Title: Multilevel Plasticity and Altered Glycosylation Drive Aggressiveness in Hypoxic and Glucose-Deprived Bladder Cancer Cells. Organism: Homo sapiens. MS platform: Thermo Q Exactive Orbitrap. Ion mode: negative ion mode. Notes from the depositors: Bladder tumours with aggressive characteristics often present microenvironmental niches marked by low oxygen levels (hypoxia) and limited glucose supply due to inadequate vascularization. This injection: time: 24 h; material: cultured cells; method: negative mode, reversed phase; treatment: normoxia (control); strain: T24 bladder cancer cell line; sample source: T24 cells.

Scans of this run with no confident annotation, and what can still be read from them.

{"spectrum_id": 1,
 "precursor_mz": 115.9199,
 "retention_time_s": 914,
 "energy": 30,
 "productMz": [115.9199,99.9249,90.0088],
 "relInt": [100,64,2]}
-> Likely inorganic or metal-containing ion. (p = 0.80)

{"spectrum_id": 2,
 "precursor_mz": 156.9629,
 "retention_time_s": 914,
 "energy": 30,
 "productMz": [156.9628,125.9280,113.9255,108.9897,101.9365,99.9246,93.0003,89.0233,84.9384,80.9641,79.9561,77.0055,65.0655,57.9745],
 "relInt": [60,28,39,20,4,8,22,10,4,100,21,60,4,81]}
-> Likely inorganic or metal-containing ion. (p = 0.80)

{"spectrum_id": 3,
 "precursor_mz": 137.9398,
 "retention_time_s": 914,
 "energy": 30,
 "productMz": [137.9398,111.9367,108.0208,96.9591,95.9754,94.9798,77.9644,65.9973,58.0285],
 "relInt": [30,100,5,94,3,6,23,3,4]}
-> Likely inorganic or metal-containing ion. (p = 0.80)

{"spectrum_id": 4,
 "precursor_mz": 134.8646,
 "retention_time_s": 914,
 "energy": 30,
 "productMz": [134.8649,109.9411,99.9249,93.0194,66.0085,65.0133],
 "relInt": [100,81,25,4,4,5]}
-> Likely inorganic or metal-containing ion. (p = 0.80) The spectrum may be mixed.

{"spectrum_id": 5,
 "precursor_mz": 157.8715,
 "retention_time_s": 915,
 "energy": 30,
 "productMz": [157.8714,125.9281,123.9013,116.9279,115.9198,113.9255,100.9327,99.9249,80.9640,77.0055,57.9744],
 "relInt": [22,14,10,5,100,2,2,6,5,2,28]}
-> Likely inorganic or metal-containing ion. (p = 0.80) The spectrum may be mixed.

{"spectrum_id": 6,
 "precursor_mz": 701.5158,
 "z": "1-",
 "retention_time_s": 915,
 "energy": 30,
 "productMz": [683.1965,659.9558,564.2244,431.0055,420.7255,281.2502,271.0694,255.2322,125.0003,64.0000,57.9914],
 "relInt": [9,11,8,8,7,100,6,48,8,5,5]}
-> The ion is C39H74O8P-.

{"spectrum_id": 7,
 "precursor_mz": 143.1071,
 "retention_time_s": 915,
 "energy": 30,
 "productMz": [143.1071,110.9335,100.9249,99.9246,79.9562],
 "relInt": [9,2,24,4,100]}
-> Likely inorganic or metal-containing ion. (p = 0.80) The spectrum may be mixed.

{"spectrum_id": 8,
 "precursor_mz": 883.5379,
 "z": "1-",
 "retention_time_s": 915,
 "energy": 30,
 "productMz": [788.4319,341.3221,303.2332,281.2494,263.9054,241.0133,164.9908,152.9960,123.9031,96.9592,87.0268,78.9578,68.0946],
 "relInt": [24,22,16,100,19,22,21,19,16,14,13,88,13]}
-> Ion formula probably C47H80O13P-. This scan alone may not settle the call.

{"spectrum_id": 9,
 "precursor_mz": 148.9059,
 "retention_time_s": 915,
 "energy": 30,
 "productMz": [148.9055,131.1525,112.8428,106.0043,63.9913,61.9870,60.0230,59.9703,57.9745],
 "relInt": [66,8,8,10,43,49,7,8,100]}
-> Likely inorganic or metal-containing ion. (p = 0.80)

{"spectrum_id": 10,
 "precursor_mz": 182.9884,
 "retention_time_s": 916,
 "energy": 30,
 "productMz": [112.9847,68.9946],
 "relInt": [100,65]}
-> Ion formula probably C3HF6O2-. (p = 0.52).
Peaks:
- 112.9847 C2F3O2- (CHF3 lost)
- 68.9946 CF3-

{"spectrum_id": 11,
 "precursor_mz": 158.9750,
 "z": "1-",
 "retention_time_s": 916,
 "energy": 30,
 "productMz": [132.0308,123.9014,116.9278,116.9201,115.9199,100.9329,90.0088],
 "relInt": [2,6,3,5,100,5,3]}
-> Likely inorganic or metal-containing ion. (p = 0.80)

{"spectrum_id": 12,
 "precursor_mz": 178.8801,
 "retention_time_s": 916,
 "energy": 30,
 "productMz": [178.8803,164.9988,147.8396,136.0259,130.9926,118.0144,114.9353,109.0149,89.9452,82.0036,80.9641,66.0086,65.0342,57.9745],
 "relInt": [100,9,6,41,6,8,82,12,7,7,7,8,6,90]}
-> Likely inorganic or metal-containing ion. (p = 0.80)

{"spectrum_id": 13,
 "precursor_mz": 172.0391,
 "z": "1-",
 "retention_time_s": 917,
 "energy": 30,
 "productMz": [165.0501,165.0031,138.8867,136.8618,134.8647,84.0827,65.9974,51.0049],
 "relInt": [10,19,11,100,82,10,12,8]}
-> Likely inorganic or metal-containing ion. (p = 0.80)

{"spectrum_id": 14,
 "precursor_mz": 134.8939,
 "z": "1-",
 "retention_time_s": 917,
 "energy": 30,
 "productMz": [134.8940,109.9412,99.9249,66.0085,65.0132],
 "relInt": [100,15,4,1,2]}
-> Likely inorganic or metal-containing ion. (p = 0.80)

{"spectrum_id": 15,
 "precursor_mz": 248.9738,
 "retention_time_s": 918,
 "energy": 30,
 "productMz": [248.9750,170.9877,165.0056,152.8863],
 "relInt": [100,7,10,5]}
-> Likely inorganic or metal-containing ion. This scan alone may not settle the call. (p = 0.78)

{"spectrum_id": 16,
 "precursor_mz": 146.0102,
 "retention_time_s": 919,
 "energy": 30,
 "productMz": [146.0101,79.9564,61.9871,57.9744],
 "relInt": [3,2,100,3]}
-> Likely inorganic or metal-containing ion. (p = 0.80)

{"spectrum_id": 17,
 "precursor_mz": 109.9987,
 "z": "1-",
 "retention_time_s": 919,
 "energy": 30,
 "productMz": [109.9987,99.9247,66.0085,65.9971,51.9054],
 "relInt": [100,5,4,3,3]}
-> Likely inorganic or metal-containing ion. This scan alone may not settle the call. (p = 0.78)

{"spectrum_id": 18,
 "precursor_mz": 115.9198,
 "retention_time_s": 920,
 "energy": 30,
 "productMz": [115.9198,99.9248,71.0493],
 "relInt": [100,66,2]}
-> Likely inorganic or metal-containing ion. (p = 0.80)

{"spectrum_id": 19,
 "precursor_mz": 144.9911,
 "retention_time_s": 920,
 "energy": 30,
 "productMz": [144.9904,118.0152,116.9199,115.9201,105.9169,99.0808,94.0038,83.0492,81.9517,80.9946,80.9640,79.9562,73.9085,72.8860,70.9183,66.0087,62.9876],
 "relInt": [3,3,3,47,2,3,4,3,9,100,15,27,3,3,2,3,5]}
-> Likely inorganic or metal-containing ion. (p = 0.80)
